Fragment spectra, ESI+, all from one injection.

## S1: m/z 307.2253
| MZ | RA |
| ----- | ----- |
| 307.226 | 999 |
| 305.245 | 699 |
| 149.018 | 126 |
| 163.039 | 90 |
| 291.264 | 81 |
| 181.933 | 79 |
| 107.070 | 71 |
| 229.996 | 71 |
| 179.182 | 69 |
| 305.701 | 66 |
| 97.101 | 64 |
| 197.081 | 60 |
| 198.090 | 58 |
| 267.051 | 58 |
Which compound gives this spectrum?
Low-mass fragments fit 107.070 C4H11O3+, 97.101 C7H13+. RT = 6.0 min

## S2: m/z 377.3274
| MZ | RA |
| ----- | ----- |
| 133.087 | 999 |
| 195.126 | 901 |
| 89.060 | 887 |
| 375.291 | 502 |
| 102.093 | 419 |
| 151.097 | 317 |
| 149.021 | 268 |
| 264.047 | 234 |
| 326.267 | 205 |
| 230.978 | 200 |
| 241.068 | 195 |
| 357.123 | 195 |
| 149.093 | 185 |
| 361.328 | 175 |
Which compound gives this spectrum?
Best ion formula, uncertain: C21H45O5+. A better scan would help confirm this. Some main peaks are unassigned, so the spectrum may be mixed. RT = 6.0 min

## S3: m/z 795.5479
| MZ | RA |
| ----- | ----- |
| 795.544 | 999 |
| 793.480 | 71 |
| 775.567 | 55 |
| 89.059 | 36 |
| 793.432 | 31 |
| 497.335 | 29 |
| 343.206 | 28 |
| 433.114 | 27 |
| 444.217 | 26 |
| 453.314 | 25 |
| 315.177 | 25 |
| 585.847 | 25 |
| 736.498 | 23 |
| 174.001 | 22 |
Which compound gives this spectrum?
Low-mass fragments fit 89.059 C4H9O2+. RT = 6.1 min

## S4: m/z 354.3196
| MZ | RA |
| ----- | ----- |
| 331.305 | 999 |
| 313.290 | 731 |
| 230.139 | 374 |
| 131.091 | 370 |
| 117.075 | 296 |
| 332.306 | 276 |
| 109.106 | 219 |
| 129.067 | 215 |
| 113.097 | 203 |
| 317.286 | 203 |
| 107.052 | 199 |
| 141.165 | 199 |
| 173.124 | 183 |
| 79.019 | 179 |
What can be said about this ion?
Low-mass fragments fit 113.097 C7H13O+, 79.019 C5H3O+. RT = 6.1 min

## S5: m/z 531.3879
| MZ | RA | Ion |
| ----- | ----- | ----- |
| 531.390 | 999 | precursor |
| 117.090 | 373 | C6H13O2+ |
| 175.132 | 113 | C9H19O3+ |
| 233.169 | 76 |  |
| 176.139 | 47 |  |
| 99.079 | 46 | C6H11O+ |
| 115.077 | 44 |  |
| 511.408 | 37 |  |
| 108.086 | 31 |  |
| 368.289 | 31 |  |
| 118.093 | 28 |  |
| 529.333 | 27 |  |
| 291.210 | 27 |  |
| 146.116 | 23 |  |
Annotation?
Likely formula C27H56O8 ([M+Na]+, ion C27H56NaO8+). Another ion of the same compound would help confirm this. RT = 6.1 min

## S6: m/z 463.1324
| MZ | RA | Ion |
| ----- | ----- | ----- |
| 225.043 | 999 |  |
| 223.063 | 764 |  |
| 299.063 | 705 |  |
| 283.032 | 376 |  |
| 227.025 | 243 |  |
| 207.030 | 239 | C5H10F3O3S+ |
| 355.070 | 192 |  |
| 300.059 | 190 |  |
| 89.059 | 182 |  |
| 85.099 | 166 |  |
| 356.067 | 155 |  |
| 371.101 | 114 |  |
| 461.354 | 106 |  |
| 191.004 | 100 |  |
Identity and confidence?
Best ion formula, uncertain: C23H22F3N2O3S+. RT = 6.1 min

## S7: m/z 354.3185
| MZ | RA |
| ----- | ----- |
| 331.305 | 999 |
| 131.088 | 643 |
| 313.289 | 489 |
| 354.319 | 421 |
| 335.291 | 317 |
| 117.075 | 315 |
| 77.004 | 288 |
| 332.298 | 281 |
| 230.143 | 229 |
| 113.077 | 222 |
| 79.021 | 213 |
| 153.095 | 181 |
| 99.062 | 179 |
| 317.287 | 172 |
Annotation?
No confident match or formula. RT = 6.2 min

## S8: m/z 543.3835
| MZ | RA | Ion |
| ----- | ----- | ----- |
| 117.091 | 999 | C6H13O2+ |
| 175.132 | 745 | C9H19O3+ |
| 233.174 | 438 | C12H25O4+ |
| 186.121 | 287 |  |
| 81.031 | 262 | C3H6NaO+ |
| 118.098 | 226 |  |
| 429.285 | 130 |  |
| 505.333 | 118 |  |
| 291.216 | 113 | C15H31O5+ |
| 389.249 | 96 | C18H38NaO7+ loss of C10H18O |
| 135.105 | 87 |  |
| 293.238 | 85 |  |
| 159.138 | 83 | C9H19O2+ |
| 196.916 | 83 |  |
Which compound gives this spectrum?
Best ion formula, uncertain: C28H56NaO8+. Another ion of the same compound would help confirm this. RT = 6.2 min

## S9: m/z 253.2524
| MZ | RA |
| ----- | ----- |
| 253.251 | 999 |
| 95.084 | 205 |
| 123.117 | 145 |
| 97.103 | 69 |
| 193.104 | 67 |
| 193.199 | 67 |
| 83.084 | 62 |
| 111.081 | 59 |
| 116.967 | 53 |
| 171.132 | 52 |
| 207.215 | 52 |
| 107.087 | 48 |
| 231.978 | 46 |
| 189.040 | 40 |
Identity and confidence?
Low-mass fragments fit 123.117 C9H15+, 111.081 C7H11O+. RT = 6.2 min

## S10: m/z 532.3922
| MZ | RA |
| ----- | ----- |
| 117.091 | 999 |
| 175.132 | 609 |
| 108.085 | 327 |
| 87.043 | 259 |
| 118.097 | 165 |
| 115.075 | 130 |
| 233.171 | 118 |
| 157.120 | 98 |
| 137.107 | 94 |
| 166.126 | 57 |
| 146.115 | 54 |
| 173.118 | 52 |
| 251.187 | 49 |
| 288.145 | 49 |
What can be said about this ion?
Low-mass fragments fit 173.118 C9H17O3+, 137.107 C8H13N2+, 87.043 C4H7O2+. RT = 6.2 min

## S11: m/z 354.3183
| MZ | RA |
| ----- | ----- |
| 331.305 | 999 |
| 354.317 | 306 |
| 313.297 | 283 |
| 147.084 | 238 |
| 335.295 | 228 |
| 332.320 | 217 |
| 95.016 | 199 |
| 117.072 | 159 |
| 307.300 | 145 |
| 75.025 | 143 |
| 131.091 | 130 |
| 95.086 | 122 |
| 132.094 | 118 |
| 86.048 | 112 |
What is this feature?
Low-mass fragments fit 95.086 C7H11+. RT = 6.2 min

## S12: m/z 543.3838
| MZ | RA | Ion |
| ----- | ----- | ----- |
| 117.090 | 999 | C6H13O2+ |
| 81.032 | 633 | C3H6NaO+ |
| 175.132 | 387 | C9H19O3+ |
| 99.080 | 234 | C6H11O+ |
| 447.281 | 189 |  |
| 541.309 | 145 |  |
| 115.072 | 138 |  |
| 505.341 | 134 |  |
| 506.338 | 124 |  |
| 119.091 | 114 |  |
| 389.249 | 102 | C18H38NaO7+ loss of C10H18O |
| 186.123 | 96 |  |
| 207.144 | 92 |  |
| 191.011 | 88 |  |
Identity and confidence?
Best ion formula, uncertain: C28H56NaO8+. Another ion of the same compound would help confirm this. RT = 6.2 min

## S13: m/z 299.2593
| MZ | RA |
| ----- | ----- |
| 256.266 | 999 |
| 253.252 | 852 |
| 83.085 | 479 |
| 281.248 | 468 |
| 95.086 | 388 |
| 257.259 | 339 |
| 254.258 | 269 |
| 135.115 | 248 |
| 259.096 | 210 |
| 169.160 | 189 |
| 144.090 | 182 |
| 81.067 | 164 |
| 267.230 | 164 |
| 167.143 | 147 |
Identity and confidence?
Best ion formula, uncertain: C18H35O3+. RT = 6.2 min

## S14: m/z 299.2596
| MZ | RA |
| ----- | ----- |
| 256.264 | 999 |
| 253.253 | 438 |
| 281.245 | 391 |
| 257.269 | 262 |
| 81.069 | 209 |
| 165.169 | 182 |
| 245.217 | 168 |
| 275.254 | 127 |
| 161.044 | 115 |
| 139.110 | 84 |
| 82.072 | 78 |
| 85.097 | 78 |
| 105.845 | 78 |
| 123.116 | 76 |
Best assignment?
Best ion formula, uncertain: C18H35O3+. Some main peaks are unassigned, so the spectrum may be mixed. RT = 6.3 min

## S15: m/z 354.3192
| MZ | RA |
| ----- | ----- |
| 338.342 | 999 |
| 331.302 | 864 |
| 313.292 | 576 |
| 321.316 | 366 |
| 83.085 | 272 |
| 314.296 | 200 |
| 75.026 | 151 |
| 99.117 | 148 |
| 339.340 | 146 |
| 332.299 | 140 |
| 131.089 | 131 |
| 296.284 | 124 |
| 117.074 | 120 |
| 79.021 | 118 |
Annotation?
Low-mass fragments fit 99.117 C7H15+, 83.085 C6H11+. RT = 6.3 min

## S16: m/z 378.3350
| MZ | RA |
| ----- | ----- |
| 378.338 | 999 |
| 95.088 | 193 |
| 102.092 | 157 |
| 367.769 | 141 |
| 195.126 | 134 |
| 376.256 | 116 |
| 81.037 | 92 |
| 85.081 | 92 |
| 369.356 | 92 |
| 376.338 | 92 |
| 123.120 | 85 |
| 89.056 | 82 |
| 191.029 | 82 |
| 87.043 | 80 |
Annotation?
Low-mass fragments fit 102.092 C5H12NO+, 87.043 C4H7O2+. RT = 6.3 min

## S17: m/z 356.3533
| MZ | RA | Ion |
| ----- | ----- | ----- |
| 338.341 | 999 | C22H44NO+ loss of H2O |
| 331.302 | 189 |  |
| 339.348 | 181 |  |
| 95.084 | 133 |  |
| 321.314 | 126 | C22H41O+ loss of H2O + NH3 |
| 303.305 | 122 | C22H39+ loss of 2 H2O + NH3 |
| 313.288 | 122 |  |
| 314.300 | 98 |  |
| 83.084 | 86 |  |
| 117.072 | 84 |  |
| 149.100 | 74 |  |
| 354.316 | 63 |  |
| 135.086 | 62 |  |
| 135.118 | 60 |  |
What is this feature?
Likely formula C22H45NO2 ([M+H]+, ion C22H46NO2+). RT = 6.3 min

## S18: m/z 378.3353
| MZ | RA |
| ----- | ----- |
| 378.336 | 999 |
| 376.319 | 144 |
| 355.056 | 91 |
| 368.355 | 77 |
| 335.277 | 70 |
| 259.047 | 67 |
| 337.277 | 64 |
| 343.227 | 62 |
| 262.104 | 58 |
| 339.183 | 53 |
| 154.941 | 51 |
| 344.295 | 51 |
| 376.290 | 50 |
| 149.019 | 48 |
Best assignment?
The ion is C22H45NNaO2+. Another ion of the same compound would help confirm this. RT = 6.3 min

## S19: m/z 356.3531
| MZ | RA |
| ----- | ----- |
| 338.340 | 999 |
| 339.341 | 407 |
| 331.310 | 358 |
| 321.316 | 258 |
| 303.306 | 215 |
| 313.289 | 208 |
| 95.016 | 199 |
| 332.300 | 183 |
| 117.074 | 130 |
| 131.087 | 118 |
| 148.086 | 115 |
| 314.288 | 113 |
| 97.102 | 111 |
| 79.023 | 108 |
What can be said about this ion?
Likely formula C22H45NO2 ([M+H]+, ion C22H46NO2+). RT = 6.4 min

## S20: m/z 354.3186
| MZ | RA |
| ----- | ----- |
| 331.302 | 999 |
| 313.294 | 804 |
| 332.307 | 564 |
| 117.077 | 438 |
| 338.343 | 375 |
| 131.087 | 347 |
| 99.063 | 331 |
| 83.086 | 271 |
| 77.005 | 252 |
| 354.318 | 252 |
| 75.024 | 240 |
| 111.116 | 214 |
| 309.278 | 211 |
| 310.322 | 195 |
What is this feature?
Low-mass fragments fit 83.086 C6H11+. RT = 6.4 min

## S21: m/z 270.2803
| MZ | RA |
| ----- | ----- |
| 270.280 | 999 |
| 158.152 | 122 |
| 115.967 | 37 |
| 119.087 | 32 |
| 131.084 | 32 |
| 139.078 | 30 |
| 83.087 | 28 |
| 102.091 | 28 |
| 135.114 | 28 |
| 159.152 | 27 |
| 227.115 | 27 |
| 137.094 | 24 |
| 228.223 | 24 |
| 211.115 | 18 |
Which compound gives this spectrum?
Best ion formula, uncertain: C17H36NO+. A better scan would help confirm this. RT = 6.4 min

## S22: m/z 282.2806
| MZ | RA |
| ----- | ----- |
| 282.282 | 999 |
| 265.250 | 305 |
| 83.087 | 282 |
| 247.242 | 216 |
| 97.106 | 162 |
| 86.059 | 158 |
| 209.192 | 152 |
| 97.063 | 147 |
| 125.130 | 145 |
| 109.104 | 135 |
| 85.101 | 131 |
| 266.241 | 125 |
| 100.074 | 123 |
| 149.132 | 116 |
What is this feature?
Precursor loses H2O + NH3 to 247.242. Low-mass fragments fit 85.101 C6H13+. RT = 6.4 min

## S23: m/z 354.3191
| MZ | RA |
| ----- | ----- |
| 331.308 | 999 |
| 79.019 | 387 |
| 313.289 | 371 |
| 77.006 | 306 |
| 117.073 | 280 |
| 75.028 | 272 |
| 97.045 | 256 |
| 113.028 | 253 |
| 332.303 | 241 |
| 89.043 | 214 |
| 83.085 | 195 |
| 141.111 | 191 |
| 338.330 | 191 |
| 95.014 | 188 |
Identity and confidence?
Low-mass fragments fit 95.014 C5H3O2+, 83.085 C6H11+, 79.019 C5H3O+. RT = 6.4 min

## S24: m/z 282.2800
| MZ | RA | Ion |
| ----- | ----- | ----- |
| 282.279 | 999 | precursor |
| 247.242 | 292 | C18H31+ loss of H2O + NH3 |
| 265.255 | 224 |  |
| 121.101 | 115 | C9H13+ loss of C9H23NO |
| 97.101 | 113 | C7H13+ loss of C11H23NO |
| 83.085 | 110 | C6H11+ loss of C12H25NO |
| 100.075 | 82 | C5H10NO+ loss of C13H26 |
| 125.096 | 71 | C8H13O+ loss of C10H23N |
| 135.117 | 69 | C10H15+ loss of C8H21NO |
| 123.115 | 69 |  |
| 142.123 | 66 | C8H16NO+ loss of C10H20 |
| 128.108 | 66 | C7H14NO+ loss of C11H22 |
| 184.169 | 60 | C11H22NO+ loss of C7H14 |
| 81.070 | 59 | C6H9+ |
Annotation?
A weak lead: FA 18:1 amide, C18H35NO, [M+H]+. RT = 6.4 min

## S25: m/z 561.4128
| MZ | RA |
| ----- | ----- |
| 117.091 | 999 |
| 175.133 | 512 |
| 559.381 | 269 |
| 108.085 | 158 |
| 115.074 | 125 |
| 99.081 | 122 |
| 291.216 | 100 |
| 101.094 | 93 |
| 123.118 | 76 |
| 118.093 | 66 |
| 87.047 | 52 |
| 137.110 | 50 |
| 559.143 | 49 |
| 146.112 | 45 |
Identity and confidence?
Low-mass fragments fit 123.118 C9H15+, 117.091 C6H13O2+. RT = 6.4 min

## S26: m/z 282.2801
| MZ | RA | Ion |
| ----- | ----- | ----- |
| 282.279 | 999 | precursor |
| 265.254 | 316 |  |
| 247.243 | 186 | C18H31+ loss of H2O + NH3 |
| 95.086 | 121 | C7H11+ loss of C11H25NO |
| 83.085 | 117 | C6H11+ loss of C12H25NO |
| 111.117 | 108 | C8H15+ loss of C10H21NO |
| 97.101 | 104 | C7H13+ loss of C11H23NO |
| 128.107 | 75 | C7H14NO+ loss of C11H22 |
| 135.117 | 69 | C10H15+ loss of C8H21NO |
| 100.075 | 69 | C5H10NO+ loss of C13H26 |
| 109.101 | 64 | C8H13+ loss of C10H23NO |
| 111.079 | 62 |  |
| 184.172 | 61 |  |
| 97.065 | 60 | C6H9O+ loss of C12H27N |
What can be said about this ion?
Likely formula C18H35NO ([M+H]+, ion C18H36NO+). Class: Fatty Acyls. RT = 6.4 min

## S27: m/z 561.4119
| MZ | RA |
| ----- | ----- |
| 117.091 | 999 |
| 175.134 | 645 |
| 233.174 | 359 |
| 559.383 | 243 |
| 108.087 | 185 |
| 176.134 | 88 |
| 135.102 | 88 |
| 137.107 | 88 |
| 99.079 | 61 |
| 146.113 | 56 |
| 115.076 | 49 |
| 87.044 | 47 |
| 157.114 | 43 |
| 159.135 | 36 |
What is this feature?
Low-mass fragments fit 137.107 C8H13N2+, 135.102 C6H15O3+. RT = 6.4 min

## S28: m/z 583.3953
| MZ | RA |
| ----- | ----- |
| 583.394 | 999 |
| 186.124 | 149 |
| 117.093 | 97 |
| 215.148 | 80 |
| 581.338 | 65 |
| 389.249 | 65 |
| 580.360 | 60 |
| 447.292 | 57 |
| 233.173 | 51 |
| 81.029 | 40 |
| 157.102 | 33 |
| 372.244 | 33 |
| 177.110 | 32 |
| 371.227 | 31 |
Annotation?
Low-mass fragments fit 157.102 C12H13+. RT = 6.5 min

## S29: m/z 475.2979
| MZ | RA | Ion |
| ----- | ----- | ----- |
| 363.173 | 999 | C20H28O4P+ loss of C8H16 |
| 251.048 | 805 |  |
| 419.234 | 473 | C24H36O4P+ loss of C4H8 |
| 307.109 | 258 | C16H20O4P+ loss of C12H24 |
| 364.174 | 150 |  |
| 420.237 | 140 |  |
| 475.294 | 76 | precursor |
| 308.118 | 54 |  |
| 252.050 | 53 |  |
| 152.060 | 51 |  |
| 269.064 | 30 |  |
| 87.044 | 24 |  |
| 147.119 | 24 |  |
| 472.324 | 24 |  |
Which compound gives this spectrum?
Likely formula C28H43O4P ([M+H]+, ion C28H44O4P+). Class: Organic phosphoric acids and derivatives. RT = 6.5 min.
Chance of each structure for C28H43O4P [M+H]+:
  bis(2,4-ditert-butylphenyl) hydrogen phosphate, CC(C)(C)c1ccc(OP(=O)(O)Oc2ccc(C(C)(C)C)cc2C(C)(C)C)c(C(C)(C)C)c1 (0.30)
  bis(2,6-ditert-butylphenyl) hydrogen phosphate, CC(C)(C)c1cccc(C(C)(C)C)c1OP(=O)(O)Oc1c(C(C)(C)C)cccc1C(C)(C)C (0.07)
  CC(C)(C)CC(C)(C)c1ccc(OP(=O)(O)Oc2ccc(C(C)(C)CC(C)(C)C)cc2)cc1 (0.04)
  bis(3,5-ditert-butylphenyl) hydrogen phosphate, CC(C)(C)c1cc(OP(=O)(O)Oc2cc(C(C)(C)C)cc(C(C)(C)C)c2)cc(C(C)(C)C)c1 (0.03)
  not listed (0.56)

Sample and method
MS platform: maXis
Run type: blank
Method: RP C18 LC-MS/MS positive, maXis qTOF
Dataset: AMG 500 antibiotics 09222016
Accession: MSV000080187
